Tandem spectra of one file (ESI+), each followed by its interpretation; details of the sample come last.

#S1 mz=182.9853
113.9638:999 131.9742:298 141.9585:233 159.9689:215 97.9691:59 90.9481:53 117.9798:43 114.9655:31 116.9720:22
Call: Likely inorganic or metal-containing ion. Estimated probability 0.80. Retention time: 472 s.

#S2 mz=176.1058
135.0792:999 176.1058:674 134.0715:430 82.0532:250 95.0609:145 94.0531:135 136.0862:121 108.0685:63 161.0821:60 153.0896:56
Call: Fragments with one fitting formula: 136.0862 C7H10N3+. Retention time: 451 s.

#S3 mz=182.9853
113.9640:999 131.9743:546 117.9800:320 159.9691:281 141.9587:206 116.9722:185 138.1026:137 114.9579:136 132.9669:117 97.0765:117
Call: Likely inorganic or metal-containing ion. Estimated probability 0.80. Retention time: 451 s.

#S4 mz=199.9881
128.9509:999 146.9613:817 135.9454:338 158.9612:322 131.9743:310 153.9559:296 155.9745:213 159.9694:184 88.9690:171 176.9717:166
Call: Likely inorganic or metal-containing ion. Estimated probability 0.80. Retention time: 471 s.

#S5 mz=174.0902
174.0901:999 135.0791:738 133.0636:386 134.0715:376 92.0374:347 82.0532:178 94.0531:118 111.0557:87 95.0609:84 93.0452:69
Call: Not annotated. Retention time: 451 s.

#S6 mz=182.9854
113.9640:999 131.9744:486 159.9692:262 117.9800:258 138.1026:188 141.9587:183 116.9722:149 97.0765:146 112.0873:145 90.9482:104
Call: Likely inorganic or metal-containing ion. Estimated probability 0.80. Retention time: 459 s.

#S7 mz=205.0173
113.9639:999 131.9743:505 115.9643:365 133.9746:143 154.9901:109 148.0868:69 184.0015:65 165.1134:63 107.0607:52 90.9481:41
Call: Likely inorganic or metal-containing ion. Estimated probability 0.80. Retention time: 468 s.

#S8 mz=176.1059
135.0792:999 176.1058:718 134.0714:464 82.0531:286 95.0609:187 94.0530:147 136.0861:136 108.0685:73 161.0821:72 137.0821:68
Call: Fragments with one fitting formula: 134.0714 C7H8N3+. Retention time: 457 s.

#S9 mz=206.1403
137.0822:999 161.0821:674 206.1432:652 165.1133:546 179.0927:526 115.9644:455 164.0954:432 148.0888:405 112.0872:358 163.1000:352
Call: Neutral losses: C2H7N to 161.0821. Tentative formulas, best first: C10H16N5+ (52% of fragment height). Under C10H16N5+: main product ions: 165.1133 C8H13N4+, 161.0821 C8H9N4+, 137.0822 C6H9N4+, 112.0872 C5H10N3+. Retention time: 458 s.

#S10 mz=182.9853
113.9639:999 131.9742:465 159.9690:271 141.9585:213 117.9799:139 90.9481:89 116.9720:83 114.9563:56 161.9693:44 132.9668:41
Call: Likely inorganic or metal-containing ion. Estimated probability 0.80. Retention time: 466 s.

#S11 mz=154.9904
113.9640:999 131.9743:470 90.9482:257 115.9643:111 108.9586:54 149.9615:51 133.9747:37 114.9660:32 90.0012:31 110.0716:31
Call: Likely inorganic or metal-containing ion. Estimated probability 0.80. Retention time: 467 s.

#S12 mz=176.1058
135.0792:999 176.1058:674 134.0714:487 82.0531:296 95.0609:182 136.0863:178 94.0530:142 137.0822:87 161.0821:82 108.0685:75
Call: Fragments with one fitting formula: 136.0863 C7H10N3+, 134.0714 C7H8N3+. Retention time: 462 s.

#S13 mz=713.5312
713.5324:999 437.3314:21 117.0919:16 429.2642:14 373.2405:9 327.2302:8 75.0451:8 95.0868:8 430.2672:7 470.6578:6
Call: Fragments with one fitting formula: 117.0919 C6H13O2+. Retention time: 458 s.

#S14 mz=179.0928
137.0821:999[C6H9N4+ (loss of C2H2O)] 95.0608:232[C5H7N2+ (loss of C3H4N2O)] 136.0870:227[C7H10N3+ (loss of HNCO)] 179.0928:225[C8H11N4O+ precursor] 138.1024:210 110.0716:172[C5H8N3+ (loss of C3H3NO)] 112.0874:145[C5H10N3+ (loss of C3HNO)] 139.0614:128[C5H7N4O+ (loss of C3H4)] 116.9721:126 97.0765:121[C5H9N2+ (loss of C3H2N2O)]
Call: Ion C8H11N4O+, likely [M+H]+ of C8H10N4O; structure open. Estimated probability 0.83. Retention time: 462 s.

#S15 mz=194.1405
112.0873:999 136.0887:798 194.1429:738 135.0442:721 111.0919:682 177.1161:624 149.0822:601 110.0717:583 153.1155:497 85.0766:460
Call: Neutral losses: C2H7N to 149.0822. Fragments with one fitting formula: 111.0919 C6H11N2+, 85.0766 C4H9N2+. Retention time: 452 s.

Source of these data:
Listed for the study as a whole: Homo sapiens, environmental samples
Acquired on: Orbitrap (Q-Exactive)
Preparation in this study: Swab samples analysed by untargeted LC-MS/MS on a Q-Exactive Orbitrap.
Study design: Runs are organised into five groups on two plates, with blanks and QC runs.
Run details: material: swab
Repository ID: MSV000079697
